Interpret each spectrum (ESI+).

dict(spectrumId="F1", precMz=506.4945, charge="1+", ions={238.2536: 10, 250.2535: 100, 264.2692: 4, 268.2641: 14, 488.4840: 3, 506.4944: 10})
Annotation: Best ion formula, uncertain: C33H64NO2+. This ion alone may not settle the call. It comes off at 9.7 min. Energy setting: 25.

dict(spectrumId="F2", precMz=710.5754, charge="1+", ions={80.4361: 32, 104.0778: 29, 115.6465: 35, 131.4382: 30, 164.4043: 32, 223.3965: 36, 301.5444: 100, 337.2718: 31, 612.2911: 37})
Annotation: Best ion formula, uncertain: C45H76NO5+. Much of the strong signal is not assigned to this ion. It comes off at 10.0 min. Energy setting: 25.

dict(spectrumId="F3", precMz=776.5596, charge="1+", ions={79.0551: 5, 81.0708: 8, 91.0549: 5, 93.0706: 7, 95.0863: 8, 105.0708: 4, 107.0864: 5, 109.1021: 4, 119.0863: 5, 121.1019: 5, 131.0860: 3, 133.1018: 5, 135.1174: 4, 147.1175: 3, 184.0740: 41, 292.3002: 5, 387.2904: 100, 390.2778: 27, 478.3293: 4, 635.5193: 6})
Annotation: Composition C45H79NO7P+; not identified further. It comes off at 10.1 min. Energy setting: 25.

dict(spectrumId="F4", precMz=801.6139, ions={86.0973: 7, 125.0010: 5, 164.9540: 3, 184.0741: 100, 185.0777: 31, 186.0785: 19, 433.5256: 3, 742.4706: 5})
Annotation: Best ion formula, uncertain: C42H87N2NaO8P+. This ion alone may not settle the call. It comes off at 10.2 min. Energy setting: 25.

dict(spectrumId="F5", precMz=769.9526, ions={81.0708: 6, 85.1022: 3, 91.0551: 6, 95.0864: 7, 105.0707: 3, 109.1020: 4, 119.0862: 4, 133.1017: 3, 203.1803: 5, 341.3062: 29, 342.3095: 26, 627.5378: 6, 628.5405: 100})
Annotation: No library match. No confident formula. By mass alone: 95.0864 C7H11+, 91.0551 C7H7+, 81.0708 C6H9+. The spectrum may be mixed. It comes off at 10.6 min. Energy setting: 25.

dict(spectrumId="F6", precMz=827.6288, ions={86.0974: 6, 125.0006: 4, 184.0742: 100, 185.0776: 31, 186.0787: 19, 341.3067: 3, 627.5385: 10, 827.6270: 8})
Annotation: Best ion formula, uncertain: C46H88N2O8P+. It comes off at 10.6 min. Energy setting: 25.

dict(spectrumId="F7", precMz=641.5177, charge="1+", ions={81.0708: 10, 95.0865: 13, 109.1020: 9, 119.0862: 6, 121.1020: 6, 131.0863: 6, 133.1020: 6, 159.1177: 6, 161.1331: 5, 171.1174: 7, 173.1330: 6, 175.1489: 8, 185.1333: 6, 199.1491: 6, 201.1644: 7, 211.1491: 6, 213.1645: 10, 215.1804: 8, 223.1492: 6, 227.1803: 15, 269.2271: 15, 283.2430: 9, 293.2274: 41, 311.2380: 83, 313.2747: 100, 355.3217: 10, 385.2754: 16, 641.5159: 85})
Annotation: Composition C41H69O5+; not identified further. It comes off at 10.9 min. Energy setting: 25.

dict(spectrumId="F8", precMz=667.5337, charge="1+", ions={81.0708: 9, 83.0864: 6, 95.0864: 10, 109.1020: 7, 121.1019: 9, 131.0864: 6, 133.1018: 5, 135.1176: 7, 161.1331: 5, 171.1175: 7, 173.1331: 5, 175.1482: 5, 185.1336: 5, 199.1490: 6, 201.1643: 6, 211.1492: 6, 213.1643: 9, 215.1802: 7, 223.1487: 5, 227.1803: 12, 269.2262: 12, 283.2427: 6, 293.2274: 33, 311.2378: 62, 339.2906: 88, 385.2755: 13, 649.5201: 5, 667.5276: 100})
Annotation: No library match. No confident formula. By mass alone: 171.1175 C13H15+, 135.1176 C10H15+, 131.0864 C10H11+, 121.1019 C9H13+, 109.1020 C8H13+, 95.0864 C7H11+, 83.0864 C6H11+, 81.0708 C6H9+. It comes off at 11.0 min. Energy setting: 25.

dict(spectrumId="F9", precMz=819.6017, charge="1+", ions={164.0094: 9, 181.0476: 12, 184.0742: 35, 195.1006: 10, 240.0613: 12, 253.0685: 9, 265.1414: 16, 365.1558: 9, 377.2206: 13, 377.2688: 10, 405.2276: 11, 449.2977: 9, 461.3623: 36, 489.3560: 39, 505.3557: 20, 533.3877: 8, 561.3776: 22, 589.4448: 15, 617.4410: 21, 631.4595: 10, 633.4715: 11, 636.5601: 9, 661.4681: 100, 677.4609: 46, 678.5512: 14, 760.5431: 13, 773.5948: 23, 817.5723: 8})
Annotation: Best ion formula, uncertain: C47H84N2O7P+. This ion alone may not settle the call. It comes off at 11.1 min. Energy setting: 25.

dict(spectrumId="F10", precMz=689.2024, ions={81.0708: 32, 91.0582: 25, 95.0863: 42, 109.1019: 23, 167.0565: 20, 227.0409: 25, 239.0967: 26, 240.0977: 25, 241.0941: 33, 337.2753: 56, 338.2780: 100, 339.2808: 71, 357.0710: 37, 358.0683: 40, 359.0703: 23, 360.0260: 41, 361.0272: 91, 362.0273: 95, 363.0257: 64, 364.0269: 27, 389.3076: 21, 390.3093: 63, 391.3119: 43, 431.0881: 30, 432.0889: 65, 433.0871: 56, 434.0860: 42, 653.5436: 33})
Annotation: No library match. No confident formula. By mass alone: 109.1019 C8H13+, 95.0863 C7H11+, 81.0708 C6H9+. It comes off at 11.2 min. Energy setting: 25.

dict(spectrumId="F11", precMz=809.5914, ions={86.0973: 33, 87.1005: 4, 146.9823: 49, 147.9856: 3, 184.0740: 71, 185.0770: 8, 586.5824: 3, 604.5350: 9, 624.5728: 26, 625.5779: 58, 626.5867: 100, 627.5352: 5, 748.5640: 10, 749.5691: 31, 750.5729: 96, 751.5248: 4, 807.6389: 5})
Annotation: Tentatively the lipid PC 36:2 (C44H84NO8P, [M+Na]+). What was isolated is the M+1 isotope of that ion. It comes off at 11.3 min. Energy setting: 25.

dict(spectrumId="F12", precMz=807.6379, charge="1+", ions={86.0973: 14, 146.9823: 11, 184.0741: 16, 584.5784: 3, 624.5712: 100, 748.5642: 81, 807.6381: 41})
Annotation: Composition C45H89N2NaO6P+; not identified further. Likely class: Sphingolipids. It comes off at 11.3 min. Energy setting: 25.

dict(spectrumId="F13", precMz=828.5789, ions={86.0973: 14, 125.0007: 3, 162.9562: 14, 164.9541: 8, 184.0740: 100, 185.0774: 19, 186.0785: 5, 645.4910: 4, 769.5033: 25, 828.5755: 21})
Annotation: Best ion formula, uncertain: C43H84NNaO10P+. This ion alone may not settle the call. It comes off at 11.3 min. Energy setting: 25.

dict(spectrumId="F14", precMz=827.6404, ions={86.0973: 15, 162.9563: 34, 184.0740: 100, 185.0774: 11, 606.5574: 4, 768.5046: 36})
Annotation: Best ion formula, uncertain: C47H89NO8P+. It comes off at 11.4 min. Energy setting: 25.

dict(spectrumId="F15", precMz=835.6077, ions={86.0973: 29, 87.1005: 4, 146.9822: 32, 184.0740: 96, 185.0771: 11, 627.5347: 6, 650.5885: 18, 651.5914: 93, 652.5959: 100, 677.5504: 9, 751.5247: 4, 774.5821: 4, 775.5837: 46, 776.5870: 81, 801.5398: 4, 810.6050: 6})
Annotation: Probably PC 40:6, C48H84NO8P, as [M+H]+. What was isolated is the M+1 isotope of that ion. It comes off at 11.4 min. Energy setting: 25.

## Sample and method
MS platform: Thermo Q Exactive Plus Orbitrap
Method: positive mode, reversed phase C18
Run type: pooled QC
Run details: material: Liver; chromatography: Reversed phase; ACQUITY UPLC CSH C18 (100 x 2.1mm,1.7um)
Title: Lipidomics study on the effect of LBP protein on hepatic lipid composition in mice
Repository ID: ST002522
